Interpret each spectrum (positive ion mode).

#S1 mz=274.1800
m/z 274.1805 [1.00] (C17H24NO2+ precursor), 232.1693 [0.02] (C15H22NO+ loss of C2H2O), 217.1590 [0.01] (C15H21O+ loss of C2H3NO), 203.1432 [0.01] (C14H19O+ loss of C3H5NO), 189.1277 [0.01] (C13H17O+ loss of C4H7NO)
Best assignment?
Likely formula C17H23NO2 ([M+H]+, ion C17H24NO2+). (p = 0.87). Observed at 18.4 min.

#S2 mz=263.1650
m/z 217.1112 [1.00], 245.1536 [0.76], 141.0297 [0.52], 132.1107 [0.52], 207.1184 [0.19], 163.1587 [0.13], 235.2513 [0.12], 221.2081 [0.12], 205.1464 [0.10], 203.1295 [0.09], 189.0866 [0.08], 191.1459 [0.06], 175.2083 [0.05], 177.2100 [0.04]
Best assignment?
The ion is C16H23O3+. A better scan would help confirm this. Much of the strong signal is not assigned to this ion. Observed at 9.2 min.

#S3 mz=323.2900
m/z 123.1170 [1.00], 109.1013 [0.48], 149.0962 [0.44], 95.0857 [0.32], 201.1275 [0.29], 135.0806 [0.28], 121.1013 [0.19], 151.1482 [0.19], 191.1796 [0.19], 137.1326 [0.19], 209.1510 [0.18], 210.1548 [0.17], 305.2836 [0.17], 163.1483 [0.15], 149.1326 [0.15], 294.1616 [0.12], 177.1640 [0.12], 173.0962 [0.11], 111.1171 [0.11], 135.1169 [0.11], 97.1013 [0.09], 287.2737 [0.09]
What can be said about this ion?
By mass alone: 123.1170 C9H15+, 121.1013 C9H13+, 111.1171 C8H15+, 109.1013 C8H13+, 97.1013 C7H13+, 95.0857 C7H11+. No confident formula. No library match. Observed at 17.6 min.

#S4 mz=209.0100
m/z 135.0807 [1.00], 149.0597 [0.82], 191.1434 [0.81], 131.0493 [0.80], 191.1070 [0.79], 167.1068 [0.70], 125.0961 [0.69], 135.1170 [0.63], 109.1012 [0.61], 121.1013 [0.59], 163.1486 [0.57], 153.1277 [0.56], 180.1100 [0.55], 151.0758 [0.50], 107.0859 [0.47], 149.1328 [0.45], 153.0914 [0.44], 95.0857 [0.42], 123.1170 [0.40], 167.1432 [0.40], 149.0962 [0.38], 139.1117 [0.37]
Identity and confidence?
No confident formula. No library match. Observed at 11.1 min.

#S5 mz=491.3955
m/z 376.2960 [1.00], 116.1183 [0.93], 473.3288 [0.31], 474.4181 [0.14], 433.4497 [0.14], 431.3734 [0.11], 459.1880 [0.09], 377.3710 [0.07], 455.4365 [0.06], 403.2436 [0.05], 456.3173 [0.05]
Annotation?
Neutral losses: C2H4O2 to 431.3734. By mass alone: 116.1183 C5H14N3+. No confident formula. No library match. Observed at 8.2 min.

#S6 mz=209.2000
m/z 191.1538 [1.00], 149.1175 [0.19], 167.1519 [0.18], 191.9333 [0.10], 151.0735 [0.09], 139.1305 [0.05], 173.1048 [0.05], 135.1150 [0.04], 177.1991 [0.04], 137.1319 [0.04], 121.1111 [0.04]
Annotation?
Neutral losses: C3H6 to 167.1519. No confident formula. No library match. Observed at 17.0 min.

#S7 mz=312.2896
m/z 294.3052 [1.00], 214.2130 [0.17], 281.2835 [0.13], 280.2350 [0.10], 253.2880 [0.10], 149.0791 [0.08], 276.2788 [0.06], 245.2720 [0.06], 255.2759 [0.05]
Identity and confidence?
Tentative composition C19H38NO2+. Observed at 16.8 min.

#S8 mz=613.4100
m/z 116.1071 [1.00] (C6H14NO+), 613.4061 [0.47] (C32H57N2O9+ precursor), 298.2014 [0.22] (C16H28NO4+), 123.1169 [0.15] (C9H15+), 216.1230 [0.13] (C10H18NO4+), 399.2852 [0.11] (C21H39N2O5+), 142.1227 [0.06] (C8H16NO+), 198.1852 [0.05] (C12H24NO+), 166.1589 [0.04] (C11H20N+)
Best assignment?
Likely formula C32H56N2O9 ([M+H]+, ion C32H57N2O9+). (p = 0.75). Observed at 15.3 min.

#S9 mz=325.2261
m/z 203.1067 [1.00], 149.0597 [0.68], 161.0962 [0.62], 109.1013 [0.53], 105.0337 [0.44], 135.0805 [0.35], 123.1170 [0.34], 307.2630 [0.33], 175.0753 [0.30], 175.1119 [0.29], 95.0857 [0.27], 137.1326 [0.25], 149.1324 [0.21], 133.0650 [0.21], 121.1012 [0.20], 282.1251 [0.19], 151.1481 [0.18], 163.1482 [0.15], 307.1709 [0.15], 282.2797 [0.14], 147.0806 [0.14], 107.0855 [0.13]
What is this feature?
By mass alone: 163.1482 C12H19+, 151.1481 C11H19+, 149.1324 C11H17+, 137.1326 C10H17+, 123.1170 C9H15+, 121.1012 C9H13+, 109.1013 C8H13+, 107.0855 C8H11+, 95.0857 C7H11+. No confident formula. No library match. Observed at 13.6 min.

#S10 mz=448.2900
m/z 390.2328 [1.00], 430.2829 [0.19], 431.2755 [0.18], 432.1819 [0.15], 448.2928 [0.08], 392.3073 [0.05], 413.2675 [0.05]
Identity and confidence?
No confident formula. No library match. Observed at 11.7 min.

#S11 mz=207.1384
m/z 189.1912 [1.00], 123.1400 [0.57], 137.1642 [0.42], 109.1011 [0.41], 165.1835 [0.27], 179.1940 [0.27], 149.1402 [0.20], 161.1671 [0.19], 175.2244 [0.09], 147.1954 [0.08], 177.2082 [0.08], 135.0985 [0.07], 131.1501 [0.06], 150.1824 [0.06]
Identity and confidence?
By mass alone: 109.1011 C8H13+. No confident formula. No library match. Observed at 11.3 min.

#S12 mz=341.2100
m/z 219.1380 [1.00] (C14H19O2+), 149.0598 [0.53] (C9H9O2+), 135.0805 [0.29] (C9H11O+), 163.1118 [0.15] (C11H15O+), 151.0755 [0.12] (C9H11O2+), 341.2146 [0.11] (C22H29O3+ precursor), 201.1275 [0.08] (C14H17O+), 149.0962 [0.07] (C10H13O+), 177.0910 [0.07] (C11H13O2+), 191.1433 [0.04] (C13H19O+), 163.0753 [0.04] (C10H11O2+)
Annotation?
Likely formula C22H28O3 ([M+H]+, ion C22H29O3+). (p = 0.84). Observed at 18.1 min.

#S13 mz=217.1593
m/z 217.1588 [1.00] (C15H21O+ precursor), 95.0858 [0.39] (C7H11+), 135.0806 [0.25] (C9H11O+ loss of C6H10), 161.0962 [0.10] (C11H13O+ loss of C4H8), 175.1119 [0.07] (C12H15O+ loss of C3H6), 155.0704 [0.04], 189.0913 [0.03], 189.1277 [0.03] (C13H17O+ loss of C2H4), 149.0962 [0.03] (C10H13O+ loss of C5H8), 173.0810 [0.03], 147.0806 [0.03] (C10H11O+ loss of C5H10), 107.0494 [0.02] (C7H7O+), 161.0599 [0.02], 133.0649 [0.02] (C9H9O+ loss of C6H12), 147.1172 [0.02] (C11H15+ loss of C4H6O), 189.1638 [0.02] (C14H21+ loss of CO)
Identity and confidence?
Likely formula C15H20O ([M+H]+, ion C15H21O+). (p = 0.84). Observed at 12.0 min.

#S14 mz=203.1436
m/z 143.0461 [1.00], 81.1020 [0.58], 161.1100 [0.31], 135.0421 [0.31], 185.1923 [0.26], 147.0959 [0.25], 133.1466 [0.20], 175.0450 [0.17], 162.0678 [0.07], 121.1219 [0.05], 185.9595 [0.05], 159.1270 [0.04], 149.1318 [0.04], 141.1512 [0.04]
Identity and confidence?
The ion is C14H19O+. A better scan would help confirm this. Much of the strong signal is not assigned to this ion. Observed at 9.6 min.

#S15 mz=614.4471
m/z 227.2006 [1.00] (C14H27O2+), 116.1071 [0.15], 133.0860 [0.09] (C6H13O3+)
Best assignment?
Tentatively CCCCCCCCCCCC(=O)OCCOCCOCCOCCOCCOCCOCCOCCOCCO or a related isomer (C30H60O11, [M+NH4]+). Likely class: Fatty Acyls. (p = 0.57). Observed at 15.3 min.
Chance of each structure for C30H60O11 [M+NH4]+: CCCCCCCCCCCC(=O)OCCOCCOCCOCCOCCOCCOCCOCCOCCO (0.57); something else (0.43)

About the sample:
Species: Homo sapiens
Acquired on: LTQ Orbitrap Velos
Preparation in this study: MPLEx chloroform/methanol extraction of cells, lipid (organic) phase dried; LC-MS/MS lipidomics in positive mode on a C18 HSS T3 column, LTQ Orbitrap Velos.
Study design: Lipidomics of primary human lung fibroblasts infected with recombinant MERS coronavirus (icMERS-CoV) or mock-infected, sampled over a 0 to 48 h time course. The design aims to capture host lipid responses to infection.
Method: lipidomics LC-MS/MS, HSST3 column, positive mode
Material: primary lung fibroblasts
Treatment: icMERS-CoV infection
Time: 24 h
Data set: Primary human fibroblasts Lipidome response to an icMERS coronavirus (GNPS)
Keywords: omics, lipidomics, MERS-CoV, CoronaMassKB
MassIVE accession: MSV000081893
